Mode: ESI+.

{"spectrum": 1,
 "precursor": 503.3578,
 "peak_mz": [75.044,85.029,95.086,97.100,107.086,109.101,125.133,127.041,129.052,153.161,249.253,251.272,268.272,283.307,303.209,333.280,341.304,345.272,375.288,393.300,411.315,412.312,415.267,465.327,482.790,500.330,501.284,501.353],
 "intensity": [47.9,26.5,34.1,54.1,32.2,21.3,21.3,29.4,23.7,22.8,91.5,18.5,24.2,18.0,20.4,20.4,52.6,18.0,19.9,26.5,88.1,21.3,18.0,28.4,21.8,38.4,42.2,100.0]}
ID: Best ion formula, uncertain: C27H51O8+. Some main peaks are unassigned, so the spectrum may be mixed. RT 525 s.

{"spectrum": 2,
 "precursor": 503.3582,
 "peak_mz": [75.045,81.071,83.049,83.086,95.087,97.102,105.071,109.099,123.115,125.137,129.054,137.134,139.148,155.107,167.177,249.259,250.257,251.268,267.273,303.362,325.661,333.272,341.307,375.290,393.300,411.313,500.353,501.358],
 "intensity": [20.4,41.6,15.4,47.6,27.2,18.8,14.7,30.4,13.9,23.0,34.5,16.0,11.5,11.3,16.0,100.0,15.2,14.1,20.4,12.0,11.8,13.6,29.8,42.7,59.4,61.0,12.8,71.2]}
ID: Best ion formula, uncertain: C27H51O8+. This scan alone may not settle the call. (p = 0.75). RT 521 s.
Assigned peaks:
  411.313 C24H43O5+ loss of C3H8O3
  393.300 C24H41O4+ loss of C3H10O4
  375.290 C24H39O3+ loss of C3H12O5
  341.307 C21H41O3+ loss of C6H10O5
  249.259 C18H33+
  155.107 C9H15O2+
  139.148 C10H19+
  129.054 C6H9O3+
  97.102 C7H13+
  83.086 C6H11+
  83.049 C5H7O+
  75.045 C3H7O2+

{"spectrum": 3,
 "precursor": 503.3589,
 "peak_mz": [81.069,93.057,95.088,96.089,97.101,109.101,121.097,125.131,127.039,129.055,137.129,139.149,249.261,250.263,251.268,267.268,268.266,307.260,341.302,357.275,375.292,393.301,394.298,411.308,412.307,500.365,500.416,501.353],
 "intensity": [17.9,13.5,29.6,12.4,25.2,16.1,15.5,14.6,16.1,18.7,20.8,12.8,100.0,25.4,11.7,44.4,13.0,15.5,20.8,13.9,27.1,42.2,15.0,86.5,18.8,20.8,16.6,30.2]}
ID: Best ion formula, uncertain: C27H51O8+. This scan alone may not settle the call. RT 522 s.

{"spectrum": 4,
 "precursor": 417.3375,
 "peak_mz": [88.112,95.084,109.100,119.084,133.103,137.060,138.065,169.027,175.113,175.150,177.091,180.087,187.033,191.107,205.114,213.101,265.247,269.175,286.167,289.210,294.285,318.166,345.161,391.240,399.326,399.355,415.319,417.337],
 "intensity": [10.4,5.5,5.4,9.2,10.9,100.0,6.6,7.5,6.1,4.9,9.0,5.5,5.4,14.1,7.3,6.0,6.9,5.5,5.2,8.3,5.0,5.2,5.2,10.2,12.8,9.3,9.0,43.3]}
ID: Best ion formula, uncertain: C27H45O3+. (p = 0.84). RT 519 s.
Assigned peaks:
  417.337 C27H45O3+ precursor
  399.326 C27H43O2+ loss of H2O
  191.107 C12H15O2+
  177.091 C11H13O2+
  175.113 C12H15O+
  137.060 C8H9O2+
  109.100 C8H13+

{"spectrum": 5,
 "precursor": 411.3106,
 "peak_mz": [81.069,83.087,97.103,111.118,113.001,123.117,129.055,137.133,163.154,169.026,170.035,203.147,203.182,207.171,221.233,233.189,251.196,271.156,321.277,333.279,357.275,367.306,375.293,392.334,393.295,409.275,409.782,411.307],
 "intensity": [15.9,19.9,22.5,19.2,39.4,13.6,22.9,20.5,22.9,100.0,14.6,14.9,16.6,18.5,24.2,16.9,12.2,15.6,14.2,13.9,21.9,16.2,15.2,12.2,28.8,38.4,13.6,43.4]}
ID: Best ion formula, uncertain: C24H43O5+. Some main peaks are unassigned, so the spectrum may be mixed. RT 523 s.

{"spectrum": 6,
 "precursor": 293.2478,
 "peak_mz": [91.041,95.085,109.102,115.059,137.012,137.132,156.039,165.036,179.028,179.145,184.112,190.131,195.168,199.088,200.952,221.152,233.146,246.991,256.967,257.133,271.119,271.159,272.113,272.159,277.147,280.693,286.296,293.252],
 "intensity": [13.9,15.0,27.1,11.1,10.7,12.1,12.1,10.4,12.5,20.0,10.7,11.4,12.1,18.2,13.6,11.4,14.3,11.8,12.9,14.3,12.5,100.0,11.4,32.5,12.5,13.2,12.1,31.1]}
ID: Best ion formula, uncertain: C19H33O2+. Some main peaks are unassigned, so the spectrum may be mixed. RT 521 s.

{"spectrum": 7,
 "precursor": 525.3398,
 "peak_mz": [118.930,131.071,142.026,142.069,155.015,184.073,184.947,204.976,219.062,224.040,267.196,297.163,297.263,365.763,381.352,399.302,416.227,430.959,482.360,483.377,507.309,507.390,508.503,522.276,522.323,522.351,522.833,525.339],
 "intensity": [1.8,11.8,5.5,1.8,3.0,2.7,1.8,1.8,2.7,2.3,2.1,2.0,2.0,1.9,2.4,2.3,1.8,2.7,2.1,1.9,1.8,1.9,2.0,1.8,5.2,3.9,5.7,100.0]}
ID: Best ion formula, uncertain: C27H50NaO8+. Another ion of the same compound would help confirm this. RT 525 s.

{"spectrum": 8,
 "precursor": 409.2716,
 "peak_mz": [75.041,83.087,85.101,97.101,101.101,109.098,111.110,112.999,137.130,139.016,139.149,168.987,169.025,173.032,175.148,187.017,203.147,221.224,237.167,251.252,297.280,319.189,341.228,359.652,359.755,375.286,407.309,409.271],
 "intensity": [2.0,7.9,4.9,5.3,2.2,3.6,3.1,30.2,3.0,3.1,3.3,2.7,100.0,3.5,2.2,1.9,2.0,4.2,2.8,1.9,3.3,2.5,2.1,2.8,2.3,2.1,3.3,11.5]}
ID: Best ion formula, uncertain: C20H42O6P+. (p = 0.58). RT 525 s.
Assigned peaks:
  409.271 C20H42O6P+ precursor
  169.025 C4H10O5P+
  112.999 CH6O4P+
  97.101 C7H13+
  85.101 C6H13+
  83.087 C6H11+
Candidates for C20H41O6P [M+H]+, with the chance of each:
  CCCCCCCCCCCCCCCC1OCC(COP(=O)(O)OC)O1 (in silico): 0.16
  not listed: 0.84

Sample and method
Organism: Mus musculus
Mass spectrometer: maXis
Treatment: Streptococcus with PIC
Material: cecum
Title: CalTech murine model autism study
Accession: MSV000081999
